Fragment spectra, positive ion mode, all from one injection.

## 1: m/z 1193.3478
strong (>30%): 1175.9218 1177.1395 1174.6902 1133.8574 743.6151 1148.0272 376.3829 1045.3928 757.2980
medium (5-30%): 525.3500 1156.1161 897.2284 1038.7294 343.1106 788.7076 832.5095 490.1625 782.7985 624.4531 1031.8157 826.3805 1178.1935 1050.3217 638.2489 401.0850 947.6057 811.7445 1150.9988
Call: Ion formula probably C54H65O30+. Some main peaks are unassigned, so the spectrum may be mixed. RT = 58.0 min

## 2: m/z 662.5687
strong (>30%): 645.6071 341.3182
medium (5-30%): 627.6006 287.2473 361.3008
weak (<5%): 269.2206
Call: Ion formula C41H76NO5+; adduct and structure open. A better scan would help confirm this. Some main peaks are unassigned, so the spectrum may be mixed. RT = 58.8 min

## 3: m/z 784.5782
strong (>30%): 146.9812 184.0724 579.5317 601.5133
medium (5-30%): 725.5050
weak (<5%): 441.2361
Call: Ion formula probably C42H84NNaO8P+. RT = 57.7 min.
Assigned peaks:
  146.9812 C2H5NaO4P+
  441.2361 C21H39NaO6P+
  725.5050 C39H75NaO8P+ loss of C3H9N

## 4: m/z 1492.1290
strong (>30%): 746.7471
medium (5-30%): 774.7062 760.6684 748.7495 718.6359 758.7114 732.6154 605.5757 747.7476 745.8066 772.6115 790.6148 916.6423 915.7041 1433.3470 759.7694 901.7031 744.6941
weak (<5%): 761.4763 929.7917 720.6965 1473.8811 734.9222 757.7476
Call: Ion formula probably C82H161N2O16P2+. Another ion of the same compound would help confirm this. Some main peaks are unassigned, so the spectrum may be mixed. RT = 57.2 min

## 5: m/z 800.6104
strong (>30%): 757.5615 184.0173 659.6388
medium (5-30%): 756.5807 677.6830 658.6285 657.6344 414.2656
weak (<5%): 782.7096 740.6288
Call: Ion formula probably C45H87NO8P+. RT = 57.2 min

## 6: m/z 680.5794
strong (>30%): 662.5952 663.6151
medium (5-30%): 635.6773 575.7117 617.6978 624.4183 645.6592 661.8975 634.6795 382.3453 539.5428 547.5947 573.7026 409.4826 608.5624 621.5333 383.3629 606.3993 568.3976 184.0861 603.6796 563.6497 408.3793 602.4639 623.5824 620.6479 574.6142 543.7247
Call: Likely inorganic or metal-containing ion. RT = 58.6 min

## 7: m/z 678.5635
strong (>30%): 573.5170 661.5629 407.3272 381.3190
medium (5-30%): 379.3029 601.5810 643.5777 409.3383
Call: Ion formula C41H76NO6+; adduct and structure open. A better scan would help confirm this. RT = 58.8 min

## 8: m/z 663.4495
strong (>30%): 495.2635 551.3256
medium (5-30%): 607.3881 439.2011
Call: Likely Tris(2,4-di-tert-butylphenyl)phosphate, CC(C)(C)c1ccc(OP(=O)(Oc2ccc(C(C)(C)C)cc2C(C)(C)C)Oc2ccc(C(C)(C)C)cc2C(C)(C)C)c(C(C)(C)C)c1 (C42H63O4P, [M+H]+). RT = 56.9 min.
Assigned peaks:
  439.2011 C26H32O4P+
  495.2635 C30H40O4P+
  551.3256 C34H48O4P+
  607.3881 C38H56O4P+ loss of C4H8
Ranked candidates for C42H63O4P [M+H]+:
  80% Tris(2,4-di-tert-butylphenyl)phosphate, CC(C)(C)c1ccc(OP(=O)(Oc2ccc(C(C)(C)C)cc2C(C)(C)C)Oc2ccc(C(C)(C)C)cc2C(C)(C)C)c(C(C)(C)C)c1
  4% tris(3,5-ditert-butylphenyl) phosphate, CC(C)(C)c1cc(OP(=O)(Oc2cc(C(C)(C)C)cc(C(C)(C)C)c2)Oc2cc(C(C)(C)C)cc(C(C)(C)C)c2)cc(C(C)(C)C)c1
  16% something else

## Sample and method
Species: Mus musculus
Mass spectrometer: LTQ Orbitrap Velos Pro
Preparation in this study: Lung homogenized in ammonium bicarbonate; MPLEx chloroform/methanol extraction, lipid (organic) phase analysed by LC-MS/MS on LTQ Orbitrap Velos Pro, positive mode.
Run details: time: 2 days; material: lung; method: lipidomics LC-MS/MS positive mode, LTQ Orbitrap Velos Pro
Data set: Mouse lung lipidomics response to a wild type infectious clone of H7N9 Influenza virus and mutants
